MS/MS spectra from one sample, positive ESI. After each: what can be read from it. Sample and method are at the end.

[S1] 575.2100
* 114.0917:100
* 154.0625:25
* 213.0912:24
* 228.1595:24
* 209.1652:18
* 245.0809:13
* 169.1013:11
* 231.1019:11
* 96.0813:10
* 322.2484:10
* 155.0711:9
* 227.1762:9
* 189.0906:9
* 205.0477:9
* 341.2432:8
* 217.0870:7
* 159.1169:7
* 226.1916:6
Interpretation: Low-mass fragments fit 169.1013 C13H13+, 159.1169 C12H15+, 114.0917 C6H12NO+, 96.0813 C6H10N+. It comes off at 2.7 min.

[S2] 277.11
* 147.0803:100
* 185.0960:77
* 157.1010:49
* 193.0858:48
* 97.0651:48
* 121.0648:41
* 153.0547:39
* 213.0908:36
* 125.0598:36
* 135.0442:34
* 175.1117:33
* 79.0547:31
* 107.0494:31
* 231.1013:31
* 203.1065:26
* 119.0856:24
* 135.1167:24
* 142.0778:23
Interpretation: Low-mass fragments fit 157.1010 C12H13+, 147.0803 C10H11O+, 135.1167 C10H15+, 125.0598 C7H9O2+, 121.0648 C8H9O+, 119.0856 C9H11+, 107.0494 C7H7O+, 97.0651 C6H9O+, 79.0547 C6H7+. It comes off at 2.7 min.

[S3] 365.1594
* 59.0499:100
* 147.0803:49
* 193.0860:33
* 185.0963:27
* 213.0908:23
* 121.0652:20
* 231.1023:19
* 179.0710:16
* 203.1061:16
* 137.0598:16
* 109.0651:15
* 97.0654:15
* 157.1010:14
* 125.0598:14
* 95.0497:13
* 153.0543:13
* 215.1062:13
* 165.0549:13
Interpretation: Low-mass fragments fit 157.1010 C12H13+, 147.0803 C10H11O+, 125.0598 C7H9O2+, 121.0652 C8H9O+, 109.0651 C7H9O+, 97.0654 C6H9O+, 95.0497 C6H7O+. It comes off at 2.5 min.

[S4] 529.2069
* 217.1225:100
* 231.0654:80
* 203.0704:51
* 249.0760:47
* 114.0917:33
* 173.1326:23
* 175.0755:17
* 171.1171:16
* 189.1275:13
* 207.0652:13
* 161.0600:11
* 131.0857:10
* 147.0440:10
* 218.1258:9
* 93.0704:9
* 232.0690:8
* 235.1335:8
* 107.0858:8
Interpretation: Low-mass fragments fit 173.1326 C13H17+, 171.1171 C13H15+, 131.0857 C10H11+, 114.0917 C6H12NO+, 107.0858 C8H11+, 93.0704 C7H9+. It comes off at 2.7 min.

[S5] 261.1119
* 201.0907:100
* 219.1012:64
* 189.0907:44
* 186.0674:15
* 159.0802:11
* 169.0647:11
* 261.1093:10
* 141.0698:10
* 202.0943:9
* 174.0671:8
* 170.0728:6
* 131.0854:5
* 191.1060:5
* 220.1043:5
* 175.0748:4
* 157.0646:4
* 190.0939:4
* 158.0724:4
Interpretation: Low-mass fragments fit 159.0802 C11H11O+, 141.0698 C11H9+. It comes off at 2.8 min.

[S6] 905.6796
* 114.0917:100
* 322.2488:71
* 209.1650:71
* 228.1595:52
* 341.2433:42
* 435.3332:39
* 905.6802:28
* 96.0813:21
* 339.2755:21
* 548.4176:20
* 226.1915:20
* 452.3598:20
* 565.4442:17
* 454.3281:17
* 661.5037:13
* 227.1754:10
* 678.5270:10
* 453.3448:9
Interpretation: Low-mass fragments fit 114.0917 C6H12NO+, 96.0813 C6H10N+. It comes off at 2.5 min.

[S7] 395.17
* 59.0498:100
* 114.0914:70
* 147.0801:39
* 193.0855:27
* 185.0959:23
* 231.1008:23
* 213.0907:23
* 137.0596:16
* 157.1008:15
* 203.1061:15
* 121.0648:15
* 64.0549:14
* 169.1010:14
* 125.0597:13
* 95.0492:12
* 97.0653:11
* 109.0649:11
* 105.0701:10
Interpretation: Low-mass fragments fit 169.1010 C13H13+, 125.0597 C7H9O2+, 121.0648 C8H9O+, 114.0914 C6H12NO+, 109.0649 C7H9O+, 105.0701 C8H9+, 97.0653 C6H9O+, 95.0492 C6H7O+, 59.0498 C3H7O+. It comes off at 2.8 min.

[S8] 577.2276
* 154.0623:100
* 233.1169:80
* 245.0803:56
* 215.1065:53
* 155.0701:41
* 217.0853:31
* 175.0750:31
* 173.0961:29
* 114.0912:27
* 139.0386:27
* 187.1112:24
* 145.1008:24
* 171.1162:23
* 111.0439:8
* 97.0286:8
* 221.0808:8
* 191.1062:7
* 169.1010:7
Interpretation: Low-mass fragments fit 169.1010 C13H13+, 155.0701 C8H11O3+, 114.0912 C6H12NO+, 111.0439 C6H7O2+, 97.0286 C5H5O2+. It comes off at 2.8 min.

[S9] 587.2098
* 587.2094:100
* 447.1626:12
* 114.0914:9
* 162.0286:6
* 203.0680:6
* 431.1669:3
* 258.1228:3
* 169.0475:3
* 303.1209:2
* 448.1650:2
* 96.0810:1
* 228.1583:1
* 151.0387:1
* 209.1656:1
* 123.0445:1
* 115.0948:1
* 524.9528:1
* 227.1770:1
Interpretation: Low-mass fragments fit 123.0445 C7H7O2+, 114.0914 C6H12NO+, 96.0810 C6H10N+. It comes off at 2.6 min.

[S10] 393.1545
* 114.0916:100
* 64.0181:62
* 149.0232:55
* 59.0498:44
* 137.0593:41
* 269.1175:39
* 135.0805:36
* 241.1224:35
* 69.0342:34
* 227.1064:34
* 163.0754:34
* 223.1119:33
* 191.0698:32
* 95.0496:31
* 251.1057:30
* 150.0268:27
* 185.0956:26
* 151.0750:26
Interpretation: Low-mass fragments fit 149.0232 C8H5O3+, 135.0805 C9H11O+, 114.0916 C6H12NO+, 95.0496 C6H7O+, 64.0181 C4H2N+. Commonly read as 149.0232 (phthalate), though other structures fit. It comes off at 2.5 min.

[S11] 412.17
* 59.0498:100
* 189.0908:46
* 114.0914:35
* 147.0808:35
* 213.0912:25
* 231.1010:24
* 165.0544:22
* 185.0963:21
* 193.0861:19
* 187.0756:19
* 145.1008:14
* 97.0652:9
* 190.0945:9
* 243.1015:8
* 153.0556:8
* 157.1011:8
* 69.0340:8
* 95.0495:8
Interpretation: Low-mass fragments fit 157.1011 C12H13+, 114.0914 C6H12NO+, 97.0652 C6H9O+, 95.0495 C6H7O+, 69.0340 C4H5O+. It comes off at 2.5 min.

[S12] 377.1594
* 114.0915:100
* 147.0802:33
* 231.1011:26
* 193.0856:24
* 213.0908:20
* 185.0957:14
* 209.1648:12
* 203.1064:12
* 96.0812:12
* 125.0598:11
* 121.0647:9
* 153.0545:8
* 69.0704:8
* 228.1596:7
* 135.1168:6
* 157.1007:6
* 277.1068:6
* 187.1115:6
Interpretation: Low-mass fragments fit 153.0545 C8H9O3+, 147.0802 C10H11O+, 135.1168 C10H15+, 125.0598 C7H9O2+, 121.0647 C8H9O+, 114.0915 C6H12NO+, 96.0812 C6H10N+, 69.0704 C5H9+. It comes off at 2.7 min.

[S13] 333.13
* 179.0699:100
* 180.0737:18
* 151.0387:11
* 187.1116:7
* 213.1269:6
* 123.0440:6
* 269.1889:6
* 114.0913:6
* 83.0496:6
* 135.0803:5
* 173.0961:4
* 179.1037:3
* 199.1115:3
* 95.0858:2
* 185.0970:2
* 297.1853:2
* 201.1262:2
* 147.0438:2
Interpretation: Low-mass fragments fit 135.0803 C9H11O+, 123.0440 C7H7O2+, 114.0913 C6H12NO+, 83.0496 C5H7O+. It comes off at 2.8 min.

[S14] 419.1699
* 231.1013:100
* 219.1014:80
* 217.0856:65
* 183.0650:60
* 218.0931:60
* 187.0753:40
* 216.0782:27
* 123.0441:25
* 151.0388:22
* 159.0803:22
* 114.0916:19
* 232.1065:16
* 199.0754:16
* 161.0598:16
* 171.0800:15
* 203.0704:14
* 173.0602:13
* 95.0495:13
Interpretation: Low-mass fragments fit 159.0803 C11H11O+, 151.0388 C8H7O3+, 123.0441 C7H7O2+, 114.0916 C6H12NO+, 95.0495 C6H7O+. It comes off at 2.7 min.

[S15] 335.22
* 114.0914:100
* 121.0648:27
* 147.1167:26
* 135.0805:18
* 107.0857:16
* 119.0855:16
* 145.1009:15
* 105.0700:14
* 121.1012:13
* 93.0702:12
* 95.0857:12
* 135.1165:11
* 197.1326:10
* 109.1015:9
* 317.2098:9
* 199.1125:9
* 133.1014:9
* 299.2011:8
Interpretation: Low-mass fragments fit 147.1167 C11H15+, 135.1165 C10H15+, 135.0805 C9H11O+, 133.1014 C10H13+, 121.0648 C8H9O+, 119.0855 C9H11+, 114.0914 C6H12NO+, 109.1015 C8H13+, 107.0857 C8H11+, 105.0700 C8H9+, 95.0857 C7H11+, 93.0702 C7H9+. It comes off at 2.8 min.

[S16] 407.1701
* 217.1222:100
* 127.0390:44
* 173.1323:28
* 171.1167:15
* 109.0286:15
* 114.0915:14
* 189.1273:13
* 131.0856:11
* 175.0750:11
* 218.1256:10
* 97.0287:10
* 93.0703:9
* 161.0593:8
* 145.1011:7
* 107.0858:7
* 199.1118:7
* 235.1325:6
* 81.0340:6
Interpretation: Low-mass fragments fit 173.1323 C13H17+, 171.1167 C13H15+, 145.1011 C11H13+, 131.0856 C10H11+, 127.0390 C6H7O3+, 114.0915 C6H12NO+, 109.0286 C6H5O2+, 107.0858 C8H11+, 97.0287 C5H5O2+, 93.0703 C7H9+, 81.0340 C5H5O+. It comes off at 2.6 min.

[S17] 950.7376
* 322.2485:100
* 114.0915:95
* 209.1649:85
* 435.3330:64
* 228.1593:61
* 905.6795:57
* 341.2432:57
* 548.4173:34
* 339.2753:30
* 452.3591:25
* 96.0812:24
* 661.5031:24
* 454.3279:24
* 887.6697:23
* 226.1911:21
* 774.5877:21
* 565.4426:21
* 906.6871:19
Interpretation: Low-mass fragments fit 114.0915 C6H12NO+, 96.0812 C6H10N+. It comes off at 2.5 min.

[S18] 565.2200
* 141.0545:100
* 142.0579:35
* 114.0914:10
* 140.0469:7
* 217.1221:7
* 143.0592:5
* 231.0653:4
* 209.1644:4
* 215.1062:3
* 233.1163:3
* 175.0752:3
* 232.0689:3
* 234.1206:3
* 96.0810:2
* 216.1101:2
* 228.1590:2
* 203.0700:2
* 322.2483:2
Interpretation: Low-mass fragments fit 141.0545 C7H9O3+, 114.0914 C6H12NO+. It comes off at 2.7 min.

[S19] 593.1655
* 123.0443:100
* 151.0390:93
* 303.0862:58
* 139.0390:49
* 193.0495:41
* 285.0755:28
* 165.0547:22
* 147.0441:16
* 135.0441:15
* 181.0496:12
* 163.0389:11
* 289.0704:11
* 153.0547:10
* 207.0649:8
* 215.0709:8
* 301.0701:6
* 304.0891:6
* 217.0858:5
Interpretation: Low-mass fragments fit 153.0547 C8H9O3+, 139.0390 C7H7O3+, 123.0443 C7H7O2+. It comes off at 2.6 min.

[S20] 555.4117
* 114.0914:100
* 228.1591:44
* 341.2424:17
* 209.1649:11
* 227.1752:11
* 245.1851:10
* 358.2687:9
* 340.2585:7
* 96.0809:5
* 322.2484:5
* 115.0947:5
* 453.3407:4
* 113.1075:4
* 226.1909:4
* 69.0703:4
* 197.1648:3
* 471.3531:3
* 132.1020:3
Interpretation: Low-mass fragments fit 114.0914 C6H12NO+, 96.0809 C6H10N+. It comes off at 2.8 min.

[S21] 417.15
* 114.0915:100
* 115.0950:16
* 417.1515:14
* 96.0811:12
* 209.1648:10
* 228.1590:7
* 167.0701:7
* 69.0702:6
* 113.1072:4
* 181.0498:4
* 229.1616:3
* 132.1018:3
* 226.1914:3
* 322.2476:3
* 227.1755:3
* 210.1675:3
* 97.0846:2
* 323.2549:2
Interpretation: Low-mass fragments fit 114.0915 C6H12NO+, 96.0811 C6H10N+, 69.0702 C5H9+. It comes off at 2.7 min.

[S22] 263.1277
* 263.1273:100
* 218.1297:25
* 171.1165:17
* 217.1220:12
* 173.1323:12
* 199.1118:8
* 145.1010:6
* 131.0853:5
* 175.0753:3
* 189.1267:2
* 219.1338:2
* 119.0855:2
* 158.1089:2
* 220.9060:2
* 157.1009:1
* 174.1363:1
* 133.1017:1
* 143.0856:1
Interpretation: Low-mass fragments fit 173.1323 C13H17+, 145.1010 C11H13+, 131.0853 C10H11+, 119.0855 C9H11+. It comes off at 2.8 min.

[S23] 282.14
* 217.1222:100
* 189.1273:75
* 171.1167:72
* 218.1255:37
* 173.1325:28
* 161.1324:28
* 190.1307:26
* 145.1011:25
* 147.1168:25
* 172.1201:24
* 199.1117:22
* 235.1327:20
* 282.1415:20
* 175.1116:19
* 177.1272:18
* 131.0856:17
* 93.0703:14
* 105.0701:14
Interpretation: No confident match or formula. It comes off at 2.7 min.

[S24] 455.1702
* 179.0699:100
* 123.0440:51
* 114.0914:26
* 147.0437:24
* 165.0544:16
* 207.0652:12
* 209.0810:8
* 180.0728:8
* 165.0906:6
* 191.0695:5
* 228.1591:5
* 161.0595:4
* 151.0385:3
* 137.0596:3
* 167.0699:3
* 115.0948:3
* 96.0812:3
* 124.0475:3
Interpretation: Low-mass fragments fit 123.0440 C7H7O2+, 114.0914 C6H12NO+. It comes off at 2.8 min.

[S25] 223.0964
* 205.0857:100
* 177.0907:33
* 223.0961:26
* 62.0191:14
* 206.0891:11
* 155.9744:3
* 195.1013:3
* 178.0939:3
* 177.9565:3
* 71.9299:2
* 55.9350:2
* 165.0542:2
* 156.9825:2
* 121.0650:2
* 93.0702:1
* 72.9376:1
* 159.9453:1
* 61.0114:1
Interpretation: No annotation. It comes off at 2.8 min.

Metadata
Source: Euphorbiaceae
MS platform: Q-Exactive Plus
Preparation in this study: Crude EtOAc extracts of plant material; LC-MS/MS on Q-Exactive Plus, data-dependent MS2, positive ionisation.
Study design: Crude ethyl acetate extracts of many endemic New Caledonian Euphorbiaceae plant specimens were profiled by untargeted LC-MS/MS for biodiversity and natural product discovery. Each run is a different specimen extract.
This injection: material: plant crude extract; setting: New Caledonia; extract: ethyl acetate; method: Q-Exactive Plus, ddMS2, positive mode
Dataset: New Caledonian Euphorbiaceae part2
Repository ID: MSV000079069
